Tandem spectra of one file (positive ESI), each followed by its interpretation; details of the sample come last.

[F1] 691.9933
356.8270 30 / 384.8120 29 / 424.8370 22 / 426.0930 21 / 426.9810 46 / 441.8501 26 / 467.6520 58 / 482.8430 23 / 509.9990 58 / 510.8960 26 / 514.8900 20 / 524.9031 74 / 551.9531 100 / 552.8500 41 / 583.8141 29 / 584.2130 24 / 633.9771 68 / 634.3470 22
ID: Reads as inorganic or metal-containing ion. It comes off at 1624 s.

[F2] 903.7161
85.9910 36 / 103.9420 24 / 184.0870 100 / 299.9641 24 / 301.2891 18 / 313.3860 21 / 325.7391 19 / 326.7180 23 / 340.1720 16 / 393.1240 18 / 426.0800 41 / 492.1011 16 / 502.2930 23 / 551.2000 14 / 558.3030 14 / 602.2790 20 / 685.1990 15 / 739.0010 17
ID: Ion formula probably C50H100N2O9P+. It comes off at 1624 s.

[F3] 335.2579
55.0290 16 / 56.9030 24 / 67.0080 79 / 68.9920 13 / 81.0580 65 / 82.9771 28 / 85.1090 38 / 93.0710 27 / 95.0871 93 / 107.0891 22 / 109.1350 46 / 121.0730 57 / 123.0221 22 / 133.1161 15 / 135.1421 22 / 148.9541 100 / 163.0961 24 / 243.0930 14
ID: Formula: undetermined. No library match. It comes off at 1625 s.

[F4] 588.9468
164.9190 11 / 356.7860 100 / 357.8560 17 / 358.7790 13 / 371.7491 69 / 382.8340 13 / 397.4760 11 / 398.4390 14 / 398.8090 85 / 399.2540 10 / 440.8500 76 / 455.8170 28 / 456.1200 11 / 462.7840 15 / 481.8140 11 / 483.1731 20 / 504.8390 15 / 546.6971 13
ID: Reads as inorganic or metal-containing ion. It comes off at 1625 s.

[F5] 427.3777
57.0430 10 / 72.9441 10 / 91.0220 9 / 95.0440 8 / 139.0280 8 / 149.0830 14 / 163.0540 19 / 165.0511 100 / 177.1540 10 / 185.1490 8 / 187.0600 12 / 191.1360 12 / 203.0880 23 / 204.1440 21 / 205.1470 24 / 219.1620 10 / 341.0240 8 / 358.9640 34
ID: Ion formula probably C26H51O4+. A better scan would help confirm this. Much of the strong signal is not assigned to this ion. It comes off at 1625 s.

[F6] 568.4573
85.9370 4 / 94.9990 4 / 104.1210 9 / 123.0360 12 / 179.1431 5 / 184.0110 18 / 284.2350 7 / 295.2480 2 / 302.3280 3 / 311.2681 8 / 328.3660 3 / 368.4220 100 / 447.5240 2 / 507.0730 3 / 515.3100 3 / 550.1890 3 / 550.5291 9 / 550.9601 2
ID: Ion formula probably C33H62NO6+. It comes off at 1626 s.

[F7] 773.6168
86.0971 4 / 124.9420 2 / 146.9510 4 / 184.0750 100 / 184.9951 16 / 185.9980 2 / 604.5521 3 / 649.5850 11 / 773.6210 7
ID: Ion formula probably C43H86N2O7P+. It comes off at 1626 s.

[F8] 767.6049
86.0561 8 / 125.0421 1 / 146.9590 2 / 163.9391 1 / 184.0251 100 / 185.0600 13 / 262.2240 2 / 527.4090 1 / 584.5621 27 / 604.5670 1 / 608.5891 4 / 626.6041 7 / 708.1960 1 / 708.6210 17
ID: Probably SM 37:1;O2, C42H85N2O6P, as [M+Na]+. Another ion of the same compound would help confirm this. It comes off at 1626 s.

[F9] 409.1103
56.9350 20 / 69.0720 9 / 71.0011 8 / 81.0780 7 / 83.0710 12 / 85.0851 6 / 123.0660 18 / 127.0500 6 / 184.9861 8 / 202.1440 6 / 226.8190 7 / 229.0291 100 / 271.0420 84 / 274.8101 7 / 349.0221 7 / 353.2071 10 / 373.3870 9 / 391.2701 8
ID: Formula: undetermined. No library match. It comes off at 1627 s.

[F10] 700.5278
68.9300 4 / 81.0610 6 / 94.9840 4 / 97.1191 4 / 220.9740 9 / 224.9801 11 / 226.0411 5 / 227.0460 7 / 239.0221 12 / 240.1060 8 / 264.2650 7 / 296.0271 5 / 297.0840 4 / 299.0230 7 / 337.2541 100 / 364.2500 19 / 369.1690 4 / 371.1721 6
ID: The ion is C39H75NO7P+. A better scan would help confirm this. It comes off at 1628 s.

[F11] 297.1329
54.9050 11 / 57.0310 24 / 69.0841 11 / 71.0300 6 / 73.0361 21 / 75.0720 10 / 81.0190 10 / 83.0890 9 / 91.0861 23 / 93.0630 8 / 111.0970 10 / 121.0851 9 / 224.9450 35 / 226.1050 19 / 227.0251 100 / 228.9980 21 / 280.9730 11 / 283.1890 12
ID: Formula: undetermined. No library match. It comes off at 1628 s.

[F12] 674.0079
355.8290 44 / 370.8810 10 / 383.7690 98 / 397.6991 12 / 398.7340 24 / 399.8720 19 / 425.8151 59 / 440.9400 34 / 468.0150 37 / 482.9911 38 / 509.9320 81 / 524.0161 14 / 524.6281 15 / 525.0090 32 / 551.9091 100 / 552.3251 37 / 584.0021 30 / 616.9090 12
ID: Reads as inorganic or metal-containing ion. It comes off at 1629 s.

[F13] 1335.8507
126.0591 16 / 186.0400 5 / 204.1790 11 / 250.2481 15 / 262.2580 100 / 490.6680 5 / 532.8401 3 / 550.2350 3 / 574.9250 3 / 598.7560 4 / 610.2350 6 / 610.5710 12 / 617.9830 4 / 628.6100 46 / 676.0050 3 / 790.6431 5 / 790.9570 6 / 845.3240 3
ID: Ion formula probably C68H123N2O23+. Much of the strong signal is not assigned to this ion. It comes off at 1629 s.

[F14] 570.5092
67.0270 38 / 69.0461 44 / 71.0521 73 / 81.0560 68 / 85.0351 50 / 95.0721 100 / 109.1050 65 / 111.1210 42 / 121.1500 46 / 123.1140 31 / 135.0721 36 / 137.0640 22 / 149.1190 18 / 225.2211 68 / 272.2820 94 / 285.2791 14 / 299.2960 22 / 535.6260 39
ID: Ion formula probably C34H68NO5+. It comes off at 1629 s.

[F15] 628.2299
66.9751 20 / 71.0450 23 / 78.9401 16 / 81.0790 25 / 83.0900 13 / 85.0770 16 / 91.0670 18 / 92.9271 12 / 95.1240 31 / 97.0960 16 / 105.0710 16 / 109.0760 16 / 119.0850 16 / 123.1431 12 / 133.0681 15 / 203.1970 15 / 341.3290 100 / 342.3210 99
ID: Formula: undetermined. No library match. It comes off at 1629 s.

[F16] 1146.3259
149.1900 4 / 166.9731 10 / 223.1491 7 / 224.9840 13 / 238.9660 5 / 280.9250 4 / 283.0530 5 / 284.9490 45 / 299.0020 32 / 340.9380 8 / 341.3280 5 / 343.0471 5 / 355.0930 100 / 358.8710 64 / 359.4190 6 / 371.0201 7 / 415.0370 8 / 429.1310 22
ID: Reads as siloxane background ion. A better scan would help confirm this. It comes off at 1630 s.

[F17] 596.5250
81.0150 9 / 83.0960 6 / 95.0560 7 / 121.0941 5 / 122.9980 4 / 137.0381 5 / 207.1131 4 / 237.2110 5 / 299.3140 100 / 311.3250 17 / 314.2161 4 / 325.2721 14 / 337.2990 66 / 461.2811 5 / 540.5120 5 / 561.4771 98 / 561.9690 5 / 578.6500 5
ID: Ion formula probably C36H70NO5+. It comes off at 1630 s.

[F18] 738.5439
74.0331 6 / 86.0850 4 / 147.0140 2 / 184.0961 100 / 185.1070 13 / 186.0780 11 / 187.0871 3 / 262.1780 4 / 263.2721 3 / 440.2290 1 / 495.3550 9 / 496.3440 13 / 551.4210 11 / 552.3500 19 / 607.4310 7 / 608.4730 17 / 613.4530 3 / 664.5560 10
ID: Likely formula C42H76NO7P ([M+H]+, ion C42H77NO7P+). Likely class: Glycerophospholipids. A better scan would help confirm this. It comes off at 1630 s.

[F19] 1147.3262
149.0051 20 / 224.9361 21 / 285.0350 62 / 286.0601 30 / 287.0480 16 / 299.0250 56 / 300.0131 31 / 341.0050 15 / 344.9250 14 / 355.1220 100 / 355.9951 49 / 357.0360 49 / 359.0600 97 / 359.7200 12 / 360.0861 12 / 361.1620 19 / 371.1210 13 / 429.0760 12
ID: Ion formula probably C54H60NaO26+. It comes off at 1631 s.

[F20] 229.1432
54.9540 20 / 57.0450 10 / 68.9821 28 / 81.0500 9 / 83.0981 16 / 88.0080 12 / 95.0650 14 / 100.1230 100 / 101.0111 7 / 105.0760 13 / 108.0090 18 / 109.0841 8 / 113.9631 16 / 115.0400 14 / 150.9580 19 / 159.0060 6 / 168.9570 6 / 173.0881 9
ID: Formula: undetermined. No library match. It comes off at 1631 s.

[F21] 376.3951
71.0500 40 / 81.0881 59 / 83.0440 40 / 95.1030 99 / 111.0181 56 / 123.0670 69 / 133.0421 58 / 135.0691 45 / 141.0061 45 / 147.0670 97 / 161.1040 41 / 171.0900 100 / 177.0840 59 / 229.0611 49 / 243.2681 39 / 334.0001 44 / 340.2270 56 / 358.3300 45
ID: Formula: undetermined. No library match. It comes off at 1632 s.

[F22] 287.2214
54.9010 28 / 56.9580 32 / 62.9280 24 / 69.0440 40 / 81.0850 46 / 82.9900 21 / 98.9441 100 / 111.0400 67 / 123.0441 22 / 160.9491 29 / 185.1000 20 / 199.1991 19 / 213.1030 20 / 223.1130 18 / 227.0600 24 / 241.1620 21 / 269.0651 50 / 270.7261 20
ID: Formula: undetermined. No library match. It comes off at 1632 s.

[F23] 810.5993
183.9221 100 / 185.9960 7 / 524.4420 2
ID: Ion formula probably C46H85NO8P+. Another ion of the same compound would help confirm this. Much of the strong signal is not assigned to this ion. It comes off at 1632 s.

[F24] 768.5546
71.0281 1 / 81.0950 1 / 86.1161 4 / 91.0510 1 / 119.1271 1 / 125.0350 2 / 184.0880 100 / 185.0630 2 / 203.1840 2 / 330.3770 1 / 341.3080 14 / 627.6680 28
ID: Ion formula probably C43H79NO8P+. Likely class: Glycerophospholipids. It comes off at 1632 s.

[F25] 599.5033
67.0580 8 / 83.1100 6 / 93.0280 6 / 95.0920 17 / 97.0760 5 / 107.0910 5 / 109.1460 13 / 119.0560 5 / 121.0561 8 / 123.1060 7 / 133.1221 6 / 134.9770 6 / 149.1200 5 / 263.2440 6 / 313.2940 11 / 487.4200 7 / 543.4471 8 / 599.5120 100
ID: Formula: undetermined. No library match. It comes off at 1634 s.

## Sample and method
Organism or sample type: Homo sapiens
MS platform: Orbitrap Eclipse
Method: MS/MS in quadrupole linear ion trap
Material: plasma (NIST SRM 1950 reference material)
Data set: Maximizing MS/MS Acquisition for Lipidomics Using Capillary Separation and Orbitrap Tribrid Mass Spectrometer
Keywords: lipidomics, nanoLC, tribrid instrument
Repository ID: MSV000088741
